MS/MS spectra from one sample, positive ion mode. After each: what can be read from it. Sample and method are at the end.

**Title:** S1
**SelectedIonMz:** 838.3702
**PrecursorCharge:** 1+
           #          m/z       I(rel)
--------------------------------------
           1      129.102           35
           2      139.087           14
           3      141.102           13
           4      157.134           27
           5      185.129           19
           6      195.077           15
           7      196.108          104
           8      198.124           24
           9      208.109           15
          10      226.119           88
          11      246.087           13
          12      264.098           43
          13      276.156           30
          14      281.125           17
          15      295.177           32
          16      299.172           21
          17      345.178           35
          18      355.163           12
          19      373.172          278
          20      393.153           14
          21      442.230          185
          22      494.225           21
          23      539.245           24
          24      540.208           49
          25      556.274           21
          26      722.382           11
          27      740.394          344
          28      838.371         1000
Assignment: Mass differences fit H3PO4 to 740.394. Small ions: 157.134 C8H17N2O+, 129.102 C6H13N2O+. RT = 1.1 min

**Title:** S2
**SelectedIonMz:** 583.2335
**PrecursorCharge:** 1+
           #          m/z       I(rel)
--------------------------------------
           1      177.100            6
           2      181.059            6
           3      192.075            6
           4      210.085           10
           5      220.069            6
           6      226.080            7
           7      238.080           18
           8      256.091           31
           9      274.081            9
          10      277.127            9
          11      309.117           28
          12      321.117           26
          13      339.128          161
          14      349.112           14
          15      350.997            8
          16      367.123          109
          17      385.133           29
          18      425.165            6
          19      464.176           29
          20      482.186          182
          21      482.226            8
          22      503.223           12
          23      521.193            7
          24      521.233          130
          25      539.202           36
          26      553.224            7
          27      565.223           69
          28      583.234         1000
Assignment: Mass differences fit H2O to 565.223. RT = 0.7 min

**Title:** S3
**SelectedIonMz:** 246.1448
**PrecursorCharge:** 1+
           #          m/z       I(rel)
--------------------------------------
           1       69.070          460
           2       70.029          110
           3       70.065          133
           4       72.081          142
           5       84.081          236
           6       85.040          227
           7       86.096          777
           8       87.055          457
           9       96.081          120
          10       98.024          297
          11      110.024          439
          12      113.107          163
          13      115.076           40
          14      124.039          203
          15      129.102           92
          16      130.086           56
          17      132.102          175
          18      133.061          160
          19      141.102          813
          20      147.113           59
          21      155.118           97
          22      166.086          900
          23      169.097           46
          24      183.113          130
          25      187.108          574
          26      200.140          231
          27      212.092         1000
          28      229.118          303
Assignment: C10H20N3O4+; most likely C10H19N3O4 as [M+H]+. No structure assigned. Class: Carboxylic acids and derivatives. RT = 1.0 min.
Peaks: 229.118 C10H17N2O4+ (loss of NH3); 200.140 C9H18N3O2+ (loss of CH2O2); 187.108 C8H15N2O3+ (loss of C2H5NO); 183.113 C9H15N2O2+ (loss of CH5NO2); 169.097 C8H13N2O2+ (loss of C2H7NO2); 166.086 C9H12NO2+ (loss of CH8N2O2); 155.118 C8H15N2O+ (loss of C2H5NO3); 147.113 C6H15N2O2+ (loss of C4H5NO2); 141.102 C7H13N2O+; 133.061 C4H9N2O3+; 132.102 C6H14NO2+; 130.086 C6H12NO2+; 129.102 C6H13N2O+; 124.039 C6H6NO2+; 113.107 C6H13N2+; 110.024 C5H4NO2+; 98.024 C4H4NO2+; 96.081 C6H10N+; 87.055 C3H7N2O+; 86.096 C5H12N+; 85.040 C3H5N2O+; 84.081 C5H10N+; 72.081 C4H10N+; 70.065 C4H8N+; 70.029 C3H4NO+; 69.070 C5H9+
Structure candidates for C10H19N3O4 [M+H]+, most likely first: 0.18 Asparaginyl-Isoleucine, CCC(C)C(NC(=O)C(N)CC(N)=O)C(=O)O; 0.04 Asn-Leu, CC(C)CC(NC(=O)C(N)CC(N)=O)C(=O)O; 0.78 something else

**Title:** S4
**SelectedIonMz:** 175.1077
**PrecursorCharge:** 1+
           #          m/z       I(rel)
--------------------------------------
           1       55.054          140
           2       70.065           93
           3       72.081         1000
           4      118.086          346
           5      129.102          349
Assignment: [M+H]+ of C7H14N2O3; a weak lead is Gly-Val, CC(C)C(NC(=O)CN)C(=O)O or something close to it. Class: Carboxylic acids and derivatives. RT = 0.8 min.
Peaks: 129.102 C6H13N2O+ (loss of CH2O2); 118.086 C5H12NO2+ (loss of C2H3NO); 72.081 C4H10N+; 70.065 C4H8N+; 55.054 C4H7+
Structure candidates for C7H14N2O3 [M+H]+, most likely first: 0.57 Gly-Val, CC(C)C(NC(=O)CN)C(=O)O; 0.04 Glycylnorvaline, CCCC(NC(=O)CN)C(=O)O; 0.39 something else

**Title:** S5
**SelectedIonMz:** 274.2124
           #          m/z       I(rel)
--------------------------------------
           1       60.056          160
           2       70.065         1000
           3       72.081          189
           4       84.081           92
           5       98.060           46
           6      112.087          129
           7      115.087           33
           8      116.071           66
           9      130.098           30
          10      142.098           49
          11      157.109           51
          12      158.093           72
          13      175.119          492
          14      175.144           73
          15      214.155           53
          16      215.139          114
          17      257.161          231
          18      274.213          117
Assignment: Best ion formula, uncertain: C13H28N3O3+. This spectrum alone may not be enough to confirm it. RT = 0.8 min.
Peaks: 274.213 C13H28N3O3+ precursor; 215.139 C10H19N2O3+ (loss of C3H9N); 214.155 C10H20N3O2+ (loss of C3H8O); 175.144 C8H19N2O2+ (loss of C5H9NO); 158.093 C6H12N3O2+; 142.098 C6H12N3O+; 116.071 C5H10NO2+; 112.087 C5H10N3+; 98.060 C5H8NO+; 84.081 C5H10N+; 72.081 C4H10N+; 70.065 C4H8N+
Structure candidates for C13H27N3O3 [M+H]+, most likely first: 0.14 CC(C)C(NC(=O)C(N)CCCCN(C)C)C(=O)O (in silico); 0.86 something else

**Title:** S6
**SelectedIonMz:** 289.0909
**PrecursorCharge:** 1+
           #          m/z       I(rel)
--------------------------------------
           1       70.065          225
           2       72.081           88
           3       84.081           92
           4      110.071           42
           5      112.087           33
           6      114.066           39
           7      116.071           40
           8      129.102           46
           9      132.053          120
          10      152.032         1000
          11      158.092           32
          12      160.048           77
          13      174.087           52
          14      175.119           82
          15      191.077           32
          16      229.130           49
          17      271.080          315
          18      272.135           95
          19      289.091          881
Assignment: [M+Na]+ of C11H14N4O4; a weak lead is O=C1CCC(C(=O)NC(Cc2cnc[nH]2)C(=O)O)N1 or something close to it. Class: Carboxylic acids and derivatives. RT = 0.7 min.
Peaks: 289.091 C11H14N4NaO4+ precursor; 271.080 C11H12N4NaO3+ (loss of H2O); 174.087 C6H12N3O3+; 160.048 C6H7N3NaO+; 152.032 C5H7NNaO3+; 132.053 C5H7N3Na+; 110.071 C5H8N3+; 84.081 C5H10N+; 72.081 C4H10N+; 70.065 C4H8N+
Structure candidates for C11H14N4O4 [M+Na]+, most likely first: 0.62 O=C1CCC(C(=O)NC(Cc2cnc[nH]2)C(=O)O)N1; 0.38 something else

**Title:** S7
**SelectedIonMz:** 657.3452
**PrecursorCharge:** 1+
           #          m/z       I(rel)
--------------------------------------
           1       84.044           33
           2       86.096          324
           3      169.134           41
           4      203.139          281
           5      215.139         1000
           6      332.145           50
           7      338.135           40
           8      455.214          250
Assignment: Small ions: 86.096 C5H12N+. RT = 1.1 min

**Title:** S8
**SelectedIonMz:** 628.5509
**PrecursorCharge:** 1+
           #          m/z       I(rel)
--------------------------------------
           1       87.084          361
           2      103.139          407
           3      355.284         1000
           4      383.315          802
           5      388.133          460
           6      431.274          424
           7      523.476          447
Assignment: C37H74NO6+; most likely C37H70O6 as [M+NH4]+. No structure assigned. RT = 0.0 min

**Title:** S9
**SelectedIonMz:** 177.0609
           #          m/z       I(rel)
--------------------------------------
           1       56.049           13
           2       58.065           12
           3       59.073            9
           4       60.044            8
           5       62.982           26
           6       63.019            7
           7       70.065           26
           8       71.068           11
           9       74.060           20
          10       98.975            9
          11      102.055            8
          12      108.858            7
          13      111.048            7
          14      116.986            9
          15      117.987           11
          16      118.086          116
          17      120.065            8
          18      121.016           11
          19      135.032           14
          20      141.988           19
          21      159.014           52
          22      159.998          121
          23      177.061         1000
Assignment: Not annotated. RT = 0.6 min

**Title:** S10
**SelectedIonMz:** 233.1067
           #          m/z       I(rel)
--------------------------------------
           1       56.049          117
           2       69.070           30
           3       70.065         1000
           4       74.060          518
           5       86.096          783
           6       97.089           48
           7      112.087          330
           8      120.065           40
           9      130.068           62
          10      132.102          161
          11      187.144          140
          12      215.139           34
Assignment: Candidate ion formulas, none certain: C8H17N4O2S+ (86% of fragment height). Small ions: 132.102 C6H14NO2+, 112.087 C5H10N3+, 86.096 C5H12N+, 74.060 C3H8NO+, 70.065 C4H8N+, 56.049 C3H6N+. RT = 1.0 min

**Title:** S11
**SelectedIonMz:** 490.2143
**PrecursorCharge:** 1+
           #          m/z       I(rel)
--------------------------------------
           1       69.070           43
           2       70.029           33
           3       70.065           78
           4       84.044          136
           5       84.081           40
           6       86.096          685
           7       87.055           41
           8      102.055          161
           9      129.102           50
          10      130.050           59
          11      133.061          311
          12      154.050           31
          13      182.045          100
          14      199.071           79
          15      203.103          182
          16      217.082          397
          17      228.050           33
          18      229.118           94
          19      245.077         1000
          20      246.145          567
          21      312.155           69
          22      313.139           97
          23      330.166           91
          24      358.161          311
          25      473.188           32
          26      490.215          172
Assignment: Probably not a sample metabolite as such: magnesium adduct ion, MgC18H34N4O10+. RT = 0.7 min

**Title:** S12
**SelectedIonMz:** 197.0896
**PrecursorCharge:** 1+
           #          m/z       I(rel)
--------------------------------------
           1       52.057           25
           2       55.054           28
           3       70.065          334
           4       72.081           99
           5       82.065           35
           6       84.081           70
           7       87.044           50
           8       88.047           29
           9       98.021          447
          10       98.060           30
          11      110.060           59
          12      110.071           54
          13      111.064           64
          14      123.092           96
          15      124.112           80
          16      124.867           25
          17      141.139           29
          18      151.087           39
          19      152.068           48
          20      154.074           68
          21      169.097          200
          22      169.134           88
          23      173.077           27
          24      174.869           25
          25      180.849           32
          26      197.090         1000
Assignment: Mass differences fit CH3NO to 152.068. Small ions: 98.060 C5H8NO+, 87.044 C4H7O2+, 84.081 C5H10N+, 82.065 C5H8N+, 72.081 C4H10N+, 70.065 C4H8N+, 55.054 C4H7+. RT = 0.8 min

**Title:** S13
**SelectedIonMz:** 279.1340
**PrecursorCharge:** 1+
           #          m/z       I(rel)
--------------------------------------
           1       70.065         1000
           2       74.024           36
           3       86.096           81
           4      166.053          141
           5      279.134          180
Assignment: Best ion formula, uncertain: C14H19N2O4+. Class: Carboxylic acids and derivatives. RT = 0.9 min.
Peaks: 279.134 C14H19N2O4+ precursor; 166.053 C11H6N2+•; 86.096 C5H12N+; 70.065 C4H8N+
Structure candidates for C14H18N2O4 [M+H]+, most likely first: 0.44 prolyltyrosine, O=C(O)C(Cc1ccc(O)cc1)NC(=O)C1CCCN1; 0.56 something else

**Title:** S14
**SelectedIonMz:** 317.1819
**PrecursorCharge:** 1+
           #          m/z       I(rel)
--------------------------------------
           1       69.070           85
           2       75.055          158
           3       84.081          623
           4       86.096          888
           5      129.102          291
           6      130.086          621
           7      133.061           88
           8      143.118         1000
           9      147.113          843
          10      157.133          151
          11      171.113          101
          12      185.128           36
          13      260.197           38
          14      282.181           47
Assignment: C13H25N4O5+; most likely C13H24N4O5 as [M+H]+. No structure assigned. RT = 1.1 min.
Peaks: 171.113 C8H15N2O2+; 157.133 C8H17N2O+; 147.113 C6H15N2O2+; 143.118 C7H15N2O+; 133.061 C4H9N2O3+; 130.086 C6H12NO2+; 129.102 C6H13N2O+; 86.096 C5H12N+; 84.081 C5H10N+; 75.055 C2H7N2O+; 69.070 C5H9+

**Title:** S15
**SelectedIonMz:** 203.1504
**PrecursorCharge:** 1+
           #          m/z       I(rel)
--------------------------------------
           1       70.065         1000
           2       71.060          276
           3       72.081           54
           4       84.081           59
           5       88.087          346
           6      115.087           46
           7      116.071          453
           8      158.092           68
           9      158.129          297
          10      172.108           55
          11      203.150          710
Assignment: [M+H]+ of C8H18N4O2; best candidate, uncertain: Symmetric dimethylarginine, CN=C(NC)NCCCC(N)C(=O)O. Class: Carboxylic acids and derivatives. RT = 0.7 min.
Peaks: 203.150 C8H19N4O2+ precursor; 172.108 C7H14N3O2+ (loss of CH5N); 158.129 C7H16N3O+ (loss of CH3NO); 158.092 C6H12N3O2+ (loss of C2H7N); 116.071 C5H10NO2+ (loss of C3H9N3); 115.087 C5H11N2O+ (loss of C3H8N2O); 88.087 C3H10N3+; 84.081 C5H10N+; 72.081 C4H10N+; 71.060 C3H7N2+; 70.065 C4H8N+
Structure candidates for C8H18N4O2 [M+H]+, most likely first: 0.52 Symmetric dimethylarginine, CN=C(NC)NCCCC(N)C(=O)O; 0.12 N,N-dimethylarginine, [H]N=C(NCCCC(N)C(=O)O)N(C)C; 0.36 something else

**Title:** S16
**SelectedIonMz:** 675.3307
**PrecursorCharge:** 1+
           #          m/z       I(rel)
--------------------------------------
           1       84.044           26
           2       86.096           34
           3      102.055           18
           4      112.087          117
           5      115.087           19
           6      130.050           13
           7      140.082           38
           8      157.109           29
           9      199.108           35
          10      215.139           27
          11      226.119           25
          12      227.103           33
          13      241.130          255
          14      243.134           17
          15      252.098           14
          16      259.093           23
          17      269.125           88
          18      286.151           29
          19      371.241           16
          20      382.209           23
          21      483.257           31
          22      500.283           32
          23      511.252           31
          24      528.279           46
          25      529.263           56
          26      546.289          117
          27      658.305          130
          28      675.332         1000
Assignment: C27H47N8O12+; most likely C27H46N8O12 as [M+H]+. No structure assigned. RT = 0.9 min.
Peaks: 675.332 C27H47N8O12+ precursor; 658.305 C27H44N7O12+ (loss of NH3); 286.151 C11H20N5O4+; 241.130 C10H17N4O3+; 226.119 C10H16N3O3+; 215.139 C10H19N2O3+; 199.108 C9H15N2O3+; 157.109 C6H13N4O+; 140.082 C6H10N3O+; 130.050 C5H8NO3+; 115.087 C5H11N2O+; 112.087 C5H10N3+; 102.055 C4H8NO2+; 86.096 C5H12N+; 84.044 C4H6NO+
Structure candidates for C27H46N8O12 [M+H]+, most likely first: 0.16 CC(C)CC(NC(=O)C(CCC(=O)O)NC(=O)C(N)CCCN=C(N)N)C(=O)NC(CCC(=O)O)C(=O)NC(CCC(=O)O)C(=O)O; 0.05 CCC(C)C(NC(=O)C(CCC(=O)O)NC(=O)C(N)CCCNC(=N)N)C(=O)NC(CCC(=O)O)C(=O)NC(CCC(=O)O)C(=O)O (in silico); 0.79 something else

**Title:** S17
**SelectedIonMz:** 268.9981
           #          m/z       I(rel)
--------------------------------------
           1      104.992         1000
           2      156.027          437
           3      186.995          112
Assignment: Probably not a sample metabolite as such: salt cluster ion, C6H9O6Na4+. RT = 0.6 min

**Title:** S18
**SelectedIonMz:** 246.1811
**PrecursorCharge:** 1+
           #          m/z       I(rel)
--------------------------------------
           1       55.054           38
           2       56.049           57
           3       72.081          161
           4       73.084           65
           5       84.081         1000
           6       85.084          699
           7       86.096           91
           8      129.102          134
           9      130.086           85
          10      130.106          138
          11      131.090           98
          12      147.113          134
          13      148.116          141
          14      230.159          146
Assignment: [M+H]+ of C11H23N3O3; a weak lead is Lysylvaline, CC(C)C(NC(=O)C(N)CCCCN)C(=O)O or something close to it. Class: Carboxylic acids and derivatives. RT = 0.7 min.
Peaks: 147.113 C6H15N2O2+ (loss of C5H9NO); 130.086 C6H12NO2+; 129.102 C6H13N2O+; 86.096 C5H12N+; 84.081 C5H10N+; 72.081 C4H10N+; 56.049 C3H6N+
Structure candidates for C11H23N3O3 [M+H]+, most likely first: 0.23 Lysylvaline, CC(C)C(NC(=O)C(N)CCCCN)C(=O)O; 0.77 something else

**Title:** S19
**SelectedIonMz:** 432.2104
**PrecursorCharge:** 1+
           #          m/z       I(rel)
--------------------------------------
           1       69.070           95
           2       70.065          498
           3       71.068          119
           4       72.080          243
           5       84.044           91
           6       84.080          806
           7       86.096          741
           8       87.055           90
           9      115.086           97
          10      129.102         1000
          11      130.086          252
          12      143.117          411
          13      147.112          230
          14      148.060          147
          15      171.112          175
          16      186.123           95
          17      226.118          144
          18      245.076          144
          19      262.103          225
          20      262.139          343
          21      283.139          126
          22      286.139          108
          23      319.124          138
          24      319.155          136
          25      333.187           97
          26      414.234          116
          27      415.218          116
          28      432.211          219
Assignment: Candidate ion formulas, none certain: C20H31N3NaO6+ (79% of fragment height). Small ions: 171.112 C8H15N2O2+, 147.112 C6H15N2O2+, 143.117 C7H15N2O+, 130.086 C6H12NO2+, 129.102 C6H13N2O+, 115.086 C5H11N2O+, 87.055 C3H7N2O+, 86.096 C5H12N+, 84.080 C5H10N+, 84.044 C4H6NO+, 72.080 C4H10N+, 70.065 C4H8N+, 69.070 C5H9+. RT = 1.0 min

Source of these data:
Source: Bifidobacterium longum
MS platform: Orbitrap Fusion Lumos
Preparation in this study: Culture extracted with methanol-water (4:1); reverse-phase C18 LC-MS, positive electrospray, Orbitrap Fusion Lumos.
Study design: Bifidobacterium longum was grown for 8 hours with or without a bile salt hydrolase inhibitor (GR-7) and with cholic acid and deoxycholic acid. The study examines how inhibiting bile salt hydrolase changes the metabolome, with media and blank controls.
Run details: method: C18 reverse phase, positive ESI, Orbitrap Fusion Lumos; material: culture; time: 8 hours; treatment: cholic acid and deoxycholic acid without GR-7; extract: methanol-water (4:1)
Study: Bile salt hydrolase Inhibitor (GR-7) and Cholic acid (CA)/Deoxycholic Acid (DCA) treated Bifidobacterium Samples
